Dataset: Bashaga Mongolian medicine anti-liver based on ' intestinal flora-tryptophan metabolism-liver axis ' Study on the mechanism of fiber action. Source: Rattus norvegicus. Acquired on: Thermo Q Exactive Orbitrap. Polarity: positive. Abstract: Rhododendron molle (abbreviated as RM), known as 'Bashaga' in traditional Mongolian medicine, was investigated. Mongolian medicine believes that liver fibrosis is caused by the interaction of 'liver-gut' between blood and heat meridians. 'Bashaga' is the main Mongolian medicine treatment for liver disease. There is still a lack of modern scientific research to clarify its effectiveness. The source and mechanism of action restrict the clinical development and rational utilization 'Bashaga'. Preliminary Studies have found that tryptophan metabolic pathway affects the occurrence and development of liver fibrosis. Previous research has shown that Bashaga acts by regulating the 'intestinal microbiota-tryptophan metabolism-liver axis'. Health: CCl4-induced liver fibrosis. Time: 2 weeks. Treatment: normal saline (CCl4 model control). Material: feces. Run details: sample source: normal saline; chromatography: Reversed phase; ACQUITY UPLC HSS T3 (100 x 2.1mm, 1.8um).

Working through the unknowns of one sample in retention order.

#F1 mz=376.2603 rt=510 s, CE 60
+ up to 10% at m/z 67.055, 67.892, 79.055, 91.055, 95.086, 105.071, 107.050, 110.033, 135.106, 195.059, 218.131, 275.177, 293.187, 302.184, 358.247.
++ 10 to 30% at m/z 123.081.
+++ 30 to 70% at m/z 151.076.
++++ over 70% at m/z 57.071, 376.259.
Tentatively CC(C)(C)C(=O)Nc1cc(NC(=O)C(C)(C)C)cc(NC(=O)C(C)(C)C)c1 (C21H33N3O3, [M+H]+). A better scan would help confirm this. Confidence 0.61.
Peaks: 57.071 C4H9+; 67.055 C5H7+; 79.055 C6H7+; 91.055 C7H7+; 95.086 C7H11+; 105.071 C8H9+; 107.050 C7H7O+; 123.081 C8H11O+; 151.076 C9H11O2+; 218.131 C12H16N3O+; 275.177 C16H23N2O2+; 293.187 C16H25N2O3+; 376.259 C21H34N3O3+ (precursor)
Structure candidates for C21H33N3O3 [M+H]+, most likely first: CC(C)(C)C(=O)Nc1cc(NC(=O)C(C)(C)C)cc(NC(=O)C(C)(C)C)c1 (61%); CC(C)CC(=O)Nc1cc(NC(=O)C(C)(C)C)cc(NC(=O)C(C)(C)C)c1 (6%); CC(C)(C)C(=O)Nc1cccc(NC(=O)C(C)(C)C)c1NC(=O)C(C)(C)C (3%); CC(C)(C)C(=O)Nc1ccc(NC(=O)C(C)(C)C)c(NC(=O)C(C)(C)C)c1 (3%); not listed (27%)

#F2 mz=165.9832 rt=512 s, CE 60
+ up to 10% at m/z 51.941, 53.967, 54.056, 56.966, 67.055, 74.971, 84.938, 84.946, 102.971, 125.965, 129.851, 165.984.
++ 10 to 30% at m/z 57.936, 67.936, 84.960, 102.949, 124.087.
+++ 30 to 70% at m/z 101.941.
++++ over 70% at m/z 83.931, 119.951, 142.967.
Reads as inorganic or metal-containing ion. Confidence 0.80.

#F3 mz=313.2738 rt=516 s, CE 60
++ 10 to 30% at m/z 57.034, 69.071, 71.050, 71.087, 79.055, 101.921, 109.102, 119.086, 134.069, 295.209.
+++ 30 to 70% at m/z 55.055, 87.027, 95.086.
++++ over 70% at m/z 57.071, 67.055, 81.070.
Ion C19H37O3+, likely [M+H-H2O]+ of C19H38O4; structure open. A better scan would help confirm this. Confidence 0.73.
Peaks: 55.055 C4H7+; 57.034 C3H5O+; 57.071 C4H9+; 67.055 C5H7+; 69.071 C5H9+; 71.050 C4H7O+; 71.087 C5H11+; 79.055 C6H7+; 81.070 C6H9+; 95.086 C7H11+; 109.102 C8H13+; 119.086 C9H11+

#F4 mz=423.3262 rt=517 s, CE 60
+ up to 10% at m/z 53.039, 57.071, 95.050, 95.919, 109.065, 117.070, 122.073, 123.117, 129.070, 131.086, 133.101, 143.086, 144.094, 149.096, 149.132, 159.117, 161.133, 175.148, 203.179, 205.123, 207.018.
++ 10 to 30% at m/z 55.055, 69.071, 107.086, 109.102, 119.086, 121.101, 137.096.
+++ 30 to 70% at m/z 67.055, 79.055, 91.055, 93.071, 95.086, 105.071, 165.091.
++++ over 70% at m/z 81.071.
Ion formula C29H43O2+; adduct and structure open. Class: Prenol lipids. Confidence 0.98.
Peaks: 55.055 C4H7+; 67.055 C5H7+; 69.071 C5H9+; 79.055 C6H7+; 81.071 C6H9+; 91.055 C7H7+; 93.071 C7H9+; 95.050 C6H7O+; 95.086 C7H11+; 105.071 C8H9+; 107.086 C8H11+; 109.065 C7H9O+; 109.102 C8H13+; 117.070 C9H9+; 119.086 C9H11+; 121.101 C9H13+; 123.117 C9H15+; 131.086 C10H11+; 133.101 C10H13+; 137.096 C9H13O+; 161.133 C12H17+; 165.091 C10H13O2+
Structure candidates, most likely first: Vatiquinone, CC(C)=CCCC(C)=CCCC(C)=CCCC(C)(O)CCC1=C(C)C(=O)C(C)=C(C)C1=O as [M+H-H2O]+ (30%); CC(C)=CCCC(C)=CC=CC(C)=CCCC1(C)CCc2c(C)c(O)c(C)c(C)c2O1 as [M+H]+ (30%); CC(C=CC1C(C)CCCC1(C)C)=CC=CC1(C)CCc2c(C)c(O)c(C)c(C)c2O1 as [M+H]+ (12%); not listed (28%)

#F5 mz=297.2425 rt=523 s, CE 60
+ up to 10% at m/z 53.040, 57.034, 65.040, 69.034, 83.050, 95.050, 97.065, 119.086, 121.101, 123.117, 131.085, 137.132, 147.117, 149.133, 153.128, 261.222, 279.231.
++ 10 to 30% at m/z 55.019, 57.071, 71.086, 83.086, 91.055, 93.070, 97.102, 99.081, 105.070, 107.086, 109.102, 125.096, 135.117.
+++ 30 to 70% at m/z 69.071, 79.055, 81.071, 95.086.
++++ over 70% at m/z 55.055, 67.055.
Tentatively the lipid FA 18:2;O (C18H32O3, [M+H]+). Confidence 0.60.
Peaks: 55.019 C3H3O+; 55.055 C4H7+; 57.071 C4H9+; 67.055 C5H7+; 69.071 C5H9+; 71.086 C5H11+; 79.055 C6H7+; 81.071 C6H9+; 83.050 C5H7O+; 83.086 C6H11+; 91.055 C7H7+; 93.070 C7H9+; 95.086 C7H11+; 97.065 C6H9O+; 97.102 C7H13+; 99.081 C6H11O+; 105.070 C8H9+; 107.086 C8H11+; 109.102 C8H13+; 121.101 C9H13+; 125.096 C8H13O+; 135.117 C10H15+; 147.117 C11H15+; 153.128 C10H17O+

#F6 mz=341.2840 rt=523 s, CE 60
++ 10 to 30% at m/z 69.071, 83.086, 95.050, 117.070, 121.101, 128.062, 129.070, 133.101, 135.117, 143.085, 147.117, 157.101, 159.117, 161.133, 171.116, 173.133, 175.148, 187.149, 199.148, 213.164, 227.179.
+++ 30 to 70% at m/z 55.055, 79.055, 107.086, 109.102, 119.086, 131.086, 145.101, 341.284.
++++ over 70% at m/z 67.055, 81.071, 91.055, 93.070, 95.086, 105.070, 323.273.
Small ions: 121.101 C9H13+, 119.086 C9H11+, 117.070 C9H9+, 109.102 C8H13+, 107.086 C8H11+, 105.070 C8H9+, 95.086 C7H11+, 95.050 C6H7O+, 93.070 C7H9+, 91.055 C7H7+, 83.086 C6H11+, 81.071 C6H9+, 79.055 C6H7+, 69.071 C5H9+. Possible markers: 91.055 (benzyl or tropylium).

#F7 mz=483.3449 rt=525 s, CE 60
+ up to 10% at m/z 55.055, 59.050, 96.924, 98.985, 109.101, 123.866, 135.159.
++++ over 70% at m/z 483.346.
Best ion formula, uncertain: C24H52O7P+. Confidence 0.56.
Peaks: 55.055 C4H7+; 59.050 C3H7O+; 98.985 H4O4P+; 109.101 C8H13+; 483.346 C24H52O7P+ (precursor)
Structure candidates for C24H51O7P [M+H]+, most likely first: tris(6-ethoxyhexyl) phosphate, CCOCCCCCCOP(=O)(OCCCCCCOCC)OCCCCCCOCC (16%); tris(3-pentoxypropyl) phosphate, CCCCCOCCCOP(=O)(OCCCOCCCCC)OCCCOCCCCC (6%); tris(2-hexoxyethyl) phosphate, CCCCCCOCCOP(=O)(OCCOCCCCCC)OCCOCCCCCC (6%); tris(4-butoxybutyl) phosphate, CCCCOCCCCOP(=O)(OCCCCOCCCC)OCCCCOCCCC (6%); tris(5-propoxypentyl) phosphate, CCCOCCCCCOP(=O)(OCCCCCOCCC)OCCCCCOCCC (5%); not listed (61%)

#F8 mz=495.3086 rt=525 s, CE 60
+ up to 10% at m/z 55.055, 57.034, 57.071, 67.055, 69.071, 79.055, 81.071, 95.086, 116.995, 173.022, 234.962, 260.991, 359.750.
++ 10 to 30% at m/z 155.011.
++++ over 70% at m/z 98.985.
Ion C24H48O8P+, likely [M+H]+ of C24H47O8P; structure open. Class: Glycerophospholipids. Confidence 0.95.
Peaks: 55.055 C4H7+; 57.034 C3H5O+; 67.055 C5H7+; 81.071 C6H9+; 95.086 C7H11+; 98.985 H4O4P+; 155.011 C3H8O5P+

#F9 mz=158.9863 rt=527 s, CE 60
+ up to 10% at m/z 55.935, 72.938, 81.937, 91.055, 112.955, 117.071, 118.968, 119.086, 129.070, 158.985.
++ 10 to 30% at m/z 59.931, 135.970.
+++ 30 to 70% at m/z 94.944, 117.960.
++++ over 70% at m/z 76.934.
Reads as inorganic or metal-containing ion. Confidence 0.80.

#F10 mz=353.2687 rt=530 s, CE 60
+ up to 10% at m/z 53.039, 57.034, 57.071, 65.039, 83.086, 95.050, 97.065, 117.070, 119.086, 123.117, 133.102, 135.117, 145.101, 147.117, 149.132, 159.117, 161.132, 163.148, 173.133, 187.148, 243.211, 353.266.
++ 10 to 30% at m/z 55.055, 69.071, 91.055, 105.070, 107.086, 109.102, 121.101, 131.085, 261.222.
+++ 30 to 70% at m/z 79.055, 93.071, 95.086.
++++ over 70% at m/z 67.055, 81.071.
Tentatively the lipid MG 18:3 (C21H36O4, [M+H]+). Confidence 0.56.
Peaks: 53.039 C4H5+; 55.055 C4H7+; 57.034 C3H5O+; 65.039 C5H5+; 67.055 C5H7+; 69.071 C5H9+; 79.055 C6H7+; 81.071 C6H9+; 91.055 C7H7+; 93.071 C7H9+; 95.050 C6H7O+; 95.086 C7H11+; 105.070 C8H9+; 107.086 C8H11+; 109.102 C8H13+; 117.070 C9H9+; 119.086 C9H11+; 121.101 C9H13+; 123.117 C9H15+; 131.085 C10H11+; 133.102 C10H13+; 135.117 C10H15+; 145.101 C11H13+; 147.117 C11H15+; 159.117 C12H15+; 173.133 C13H17+

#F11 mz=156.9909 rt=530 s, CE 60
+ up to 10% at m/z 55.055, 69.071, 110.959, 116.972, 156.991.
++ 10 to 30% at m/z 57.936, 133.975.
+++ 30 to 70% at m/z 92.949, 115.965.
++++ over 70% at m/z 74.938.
Reads as inorganic or metal-containing ion. Confidence 0.80.

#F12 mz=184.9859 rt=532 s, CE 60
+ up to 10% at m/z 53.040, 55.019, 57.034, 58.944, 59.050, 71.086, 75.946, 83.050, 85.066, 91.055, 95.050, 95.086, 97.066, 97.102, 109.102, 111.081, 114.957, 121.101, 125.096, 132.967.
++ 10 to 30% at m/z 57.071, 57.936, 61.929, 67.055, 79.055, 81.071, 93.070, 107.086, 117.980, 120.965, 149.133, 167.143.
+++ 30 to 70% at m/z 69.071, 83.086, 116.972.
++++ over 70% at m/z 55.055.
Reads as inorganic or metal-containing ion. A better scan would help confirm this. Confidence 0.78. The spectrum may be mixed.

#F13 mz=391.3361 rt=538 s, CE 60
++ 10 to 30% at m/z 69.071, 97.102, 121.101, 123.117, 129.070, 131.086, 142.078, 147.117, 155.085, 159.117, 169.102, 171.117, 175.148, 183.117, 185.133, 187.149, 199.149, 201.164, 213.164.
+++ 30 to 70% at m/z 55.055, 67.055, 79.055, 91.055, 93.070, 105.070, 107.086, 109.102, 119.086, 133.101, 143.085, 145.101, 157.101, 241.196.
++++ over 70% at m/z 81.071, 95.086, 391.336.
Best ion formula, uncertain: C29H43+. Confidence 0.68.
Peaks: 55.055 C4H7+; 67.055 C5H7+; 69.071 C5H9+; 79.055 C6H7+; 81.071 C6H9+; 91.055 C7H7+; 93.070 C7H9+; 95.086 C7H11+; 97.102 C7H13+; 105.070 C8H9+; 107.086 C8H11+; 109.102 C8H13+; 119.086 C9H11+; 121.101 C9H13+; 123.117 C9H15+; 129.070 C10H9+; 131.086 C10H11+; 133.101 C10H13+; 142.078 C11H10+•; 143.085 C11H11+; 145.101 C11H13+; 147.117 C11H15+; 155.085 C12H11+; 157.101 C12H13+; 159.117 C12H15+; 169.102 C13H13+; 171.117 C13H15+; 183.117 C14H15+; 185.133 C14H17+; 187.149 C14H19+; 199.149 C15H19+; 201.164 C15H21+; 241.196 C18H25+; 391.336 C29H43+ (precursor)

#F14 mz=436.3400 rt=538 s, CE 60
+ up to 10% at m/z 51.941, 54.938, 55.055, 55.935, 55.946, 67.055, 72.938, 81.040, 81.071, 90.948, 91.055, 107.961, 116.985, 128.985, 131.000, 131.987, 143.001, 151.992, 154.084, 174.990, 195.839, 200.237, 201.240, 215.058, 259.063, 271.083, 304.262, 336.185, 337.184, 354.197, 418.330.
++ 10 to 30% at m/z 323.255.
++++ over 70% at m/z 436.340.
Best ion formula, uncertain: C24H47NNaO4+.

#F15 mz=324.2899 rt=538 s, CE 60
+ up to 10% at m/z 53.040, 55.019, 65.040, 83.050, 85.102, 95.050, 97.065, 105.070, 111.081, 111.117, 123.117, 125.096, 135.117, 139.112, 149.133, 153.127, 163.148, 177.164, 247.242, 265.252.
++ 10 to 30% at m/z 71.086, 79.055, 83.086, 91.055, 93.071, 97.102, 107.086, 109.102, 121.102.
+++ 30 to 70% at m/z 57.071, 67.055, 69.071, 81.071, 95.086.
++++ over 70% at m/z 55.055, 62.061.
Tentatively the lipid NAE 18:2 (C20H37NO2, [M+H]+). Confidence 0.88.
Peaks: 53.040 C4H5+; 55.019 C3H3O+; 55.055 C4H7+; 57.071 C4H9+; 62.061 C2H8NO+; 65.040 C5H5+; 67.055 C5H7+; 69.071 C5H9+; 71.086 C5H11+; 79.055 C6H7+; 81.071 C6H9+; 83.050 C5H7O+; 83.086 C6H11+; 85.102 C6H13+; 91.055 C7H7+; 93.071 C7H9+; 95.050 C6H7O+; 95.086 C7H11+; 97.065 C6H9O+; 97.102 C7H13+; 105.070 C8H9+; 107.086 C8H11+; 109.102 C8H13+; 121.102 C9H13+; 123.117 C9H15+; 125.096 C8H13O+; 135.117 C10H15+; 139.112 C9H15O+; 149.133 C11H17+; 153.127 C10H17O+; 163.148 C12H19+

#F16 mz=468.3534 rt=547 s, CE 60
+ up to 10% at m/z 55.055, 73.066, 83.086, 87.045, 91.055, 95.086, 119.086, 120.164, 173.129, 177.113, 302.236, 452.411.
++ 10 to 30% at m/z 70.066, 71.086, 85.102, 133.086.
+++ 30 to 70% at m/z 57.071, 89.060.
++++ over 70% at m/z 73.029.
Ion C23H50NO8+, likely [M+NH4]+ of C23H46O8; structure open. A better scan would help confirm this. Confidence 0.77.
Peaks: 55.055 C4H7+; 57.071 C4H9+; 71.086 C5H11+; 73.029 C3H5O2+; 85.102 C6H13+; 89.060 C4H9O2+; 133.086 C6H13O3+
Structure candidates for C23H46O8 [M+NH4]+, most likely first: CCCCCCCCCCOCCOCCOCCOCCOCCOCCOC=O (in silico) (14%); not listed (86%)
